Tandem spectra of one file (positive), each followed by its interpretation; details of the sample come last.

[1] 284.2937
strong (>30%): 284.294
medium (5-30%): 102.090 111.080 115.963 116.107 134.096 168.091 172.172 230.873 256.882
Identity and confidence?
Tentative composition C18H38NO+. RT = 9.2 min

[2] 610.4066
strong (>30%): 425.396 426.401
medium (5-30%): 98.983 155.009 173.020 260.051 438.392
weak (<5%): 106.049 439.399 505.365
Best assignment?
Likely the lipid LPS 24:0 (C30H60NO9P, [M+H]+). (p = 0.81). RT = 9.5 min.
Annotated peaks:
- 98.983 = H4O4P+
- 106.049 = C3H8NO3+
- 155.009 = C3H8O5P+
- 173.020 = C3H10O6P+
- 260.051 = C6H15NO8P+
- 425.396 = C27H53O3+
- 438.392 = C27H52NO3+

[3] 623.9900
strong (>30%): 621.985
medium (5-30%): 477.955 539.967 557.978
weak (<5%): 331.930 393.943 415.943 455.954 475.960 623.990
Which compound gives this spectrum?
Likely inorganic or metal-containing ion. (p = 0.80). RT = 9.6 min

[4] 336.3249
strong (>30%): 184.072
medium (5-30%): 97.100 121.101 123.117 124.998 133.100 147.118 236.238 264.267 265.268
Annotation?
Low-mass fragments fit 123.117 C9H15+, 121.101 C9H13+, 97.100 C7H13+. Formula: undetermined. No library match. RT = 9.8 min

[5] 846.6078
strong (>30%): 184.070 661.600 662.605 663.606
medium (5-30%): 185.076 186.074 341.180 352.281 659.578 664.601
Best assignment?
Tentative composition C49H85NO8P+. A better scan would help confirm this. (p = 0.74). RT = 9.9 min.
Annotated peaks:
- 352.281 = C21H38NO3+
- 662.605 = C42H80NO4+
- 663.606 = C46H79O2+

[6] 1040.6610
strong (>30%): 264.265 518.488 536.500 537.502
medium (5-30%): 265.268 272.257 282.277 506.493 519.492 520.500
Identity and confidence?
Tentative composition C52H98NO19+. (p = 0.59). RT = 9.9 min.
Annotated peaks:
- 264.265 = C18H34N+
- 272.257 = C16H34NO2+
- 282.277 = C18H36NO+
- 506.493 = C33H64NO2+
- 518.488 = C34H64NO2+
- 519.492 = C38H63+

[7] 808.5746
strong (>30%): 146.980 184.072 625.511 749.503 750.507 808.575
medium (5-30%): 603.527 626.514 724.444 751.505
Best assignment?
Tentative composition C42H83NO11P+. A better scan would help confirm this. (p = 0.69). RT = 10.2 min.
Structure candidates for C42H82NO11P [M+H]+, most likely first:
- CCCCCCCCCCCCCCCC(=O)OCC(COP(=O)([O-])OCC[N+](C)(C)C)OC(=O)CCCCCCCC1OOC(CCCCCCCC)O1 (0.28)
- something else (0.72)
Annotated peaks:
- 184.072 = C5H15NO4P+
- 808.575 = C42H83NO11P+ (precursor)

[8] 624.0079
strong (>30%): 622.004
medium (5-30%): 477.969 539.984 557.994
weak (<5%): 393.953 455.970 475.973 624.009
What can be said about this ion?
Likely inorganic or metal-containing ion. (p = 0.80). RT = 10.4 min

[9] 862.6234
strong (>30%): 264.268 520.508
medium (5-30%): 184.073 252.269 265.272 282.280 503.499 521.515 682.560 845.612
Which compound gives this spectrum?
Likely formula C46H87NO13 ([M+H]+, ion C46H88NO13+). Likely class: Sphingolipids. (p = 0.99). RT = 10.5 min.
Annotated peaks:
- 184.073 = C12H10NO+
- 252.269 = C17H34N+
- 264.268 = C18H34N+
- 282.280 = C18H36NO+
- 520.508 = C34H66NO2+
- 682.560 = C40H76NO7+

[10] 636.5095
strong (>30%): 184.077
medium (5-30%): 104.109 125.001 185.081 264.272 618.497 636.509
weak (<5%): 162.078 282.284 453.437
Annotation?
Tentative composition C33H71N3O6P+. RT = 10.8 min

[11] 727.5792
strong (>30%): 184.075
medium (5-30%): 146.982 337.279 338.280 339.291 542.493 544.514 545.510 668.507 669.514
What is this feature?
Tentative composition C39H81N2NaO6P+. A better scan would help confirm this. (p = 0.84). RT = 11.2 min.
Annotated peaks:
- 146.982 = C2H5NaO4P+
- 184.075 = C12H10NO+
- 669.514 = C37H75NaO6P+ (C2H6N2 lost)

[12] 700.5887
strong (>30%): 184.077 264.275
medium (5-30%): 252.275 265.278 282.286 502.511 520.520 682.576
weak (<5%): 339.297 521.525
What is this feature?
Tentative composition C44H78NO5+. Another ion of the same compound would help confirm this. Some main peaks are unassigned, so the spectrum may be mixed. RT = 11.4 min

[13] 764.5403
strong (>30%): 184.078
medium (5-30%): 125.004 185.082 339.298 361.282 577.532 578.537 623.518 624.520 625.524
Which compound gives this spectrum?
Tentative composition C40H79NO10P+. Some main peaks are unassigned, so the spectrum may be mixed. RT = 11.6 min

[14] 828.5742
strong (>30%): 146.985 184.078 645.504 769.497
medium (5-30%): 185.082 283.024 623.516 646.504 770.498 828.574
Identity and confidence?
Tentative composition C43H84NNaO10P+. Another ion of the same compound would help confirm this. (p = 0.52). RT = 11.7 min.
Annotated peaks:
- 146.985 = C4H4O4P+
- 769.497 = C40H75NaO10P+ (C3H9N lost)
- 828.574 = C43H84NNaO10P+ (precursor)

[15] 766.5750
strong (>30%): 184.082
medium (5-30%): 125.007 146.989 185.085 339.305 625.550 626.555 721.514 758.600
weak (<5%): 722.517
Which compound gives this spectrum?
Tentative composition C44H81NO7P+. RT = 12.3 min

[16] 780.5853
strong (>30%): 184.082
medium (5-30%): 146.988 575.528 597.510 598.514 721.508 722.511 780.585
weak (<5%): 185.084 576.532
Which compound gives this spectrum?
Tentative composition C45H83NO7P+. A better scan would help confirm this. RT = 12.3 min

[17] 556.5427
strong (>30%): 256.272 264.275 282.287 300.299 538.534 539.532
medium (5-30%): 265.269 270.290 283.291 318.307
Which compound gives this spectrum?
Losses from the precursor: H2O to 538.534. Formula: undetermined. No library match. RT = 12.4 min

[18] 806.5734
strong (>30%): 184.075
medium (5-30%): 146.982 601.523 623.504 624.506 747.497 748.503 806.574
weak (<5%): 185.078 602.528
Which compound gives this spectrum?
Likely formula C46H80NO8P ([M+H]+, ion C46H81NO8P+). A better scan would help confirm this. (p = 0.83). RT = 12.4 min.
Annotated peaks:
- 146.982 = C4H4O4P+
- 184.075 = C12H10NO+
- 747.497 = C43H72O8P+ (C3H9N lost)
- 806.574 = C46H81NO8P+ (precursor)

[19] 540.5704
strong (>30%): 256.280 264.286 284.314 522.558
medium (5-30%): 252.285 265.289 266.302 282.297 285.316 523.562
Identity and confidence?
Tentative composition C35H74NO2+. Some main peaks are unassigned, so the spectrum may be mixed. RT = 12.9 min

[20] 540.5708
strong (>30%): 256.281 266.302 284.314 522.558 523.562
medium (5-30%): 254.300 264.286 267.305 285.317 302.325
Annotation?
Tentative composition C35H74NO2+. Some main peaks are unassigned, so the spectrum may be mixed. RT = 13.0 min

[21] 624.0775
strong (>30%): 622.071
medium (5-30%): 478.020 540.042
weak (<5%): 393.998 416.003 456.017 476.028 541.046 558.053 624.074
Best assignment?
Formula candidates: C17H28N3O18P2+, score 0.17. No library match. RT = 13.2 min

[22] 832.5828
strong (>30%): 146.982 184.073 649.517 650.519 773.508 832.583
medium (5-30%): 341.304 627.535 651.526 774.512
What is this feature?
Tentative composition C46H84NNaO8P+. (p = 0.61). RT = 16.3 min.
Annotated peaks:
- 146.982 = C2H5NaO4P+
- 341.304 = C21H41O3+
- 773.508 = C43H75NaO8P+ (C3H9N lost)
- 832.583 = C46H84NNaO8P+ (precursor)

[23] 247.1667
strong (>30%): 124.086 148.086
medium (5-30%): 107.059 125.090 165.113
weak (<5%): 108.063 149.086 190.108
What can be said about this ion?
Tentative composition C12H19N6+. (p = 0.74). RT = 16.3 min.
Annotated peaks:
- 107.059 = C6H7N2+
- 124.086 = C6H10N3+
- 148.086 = C8H10N3+ (C4H9N3 lost)
- 165.113 = C8H13N4+ (C4H6N2 lost)

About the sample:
Species: Homo sapiens
MS platform: maXis
Sample: method: organic extract, maXis; material: gastrointestinal mucosal biopsy or stool
Study: Human dataset
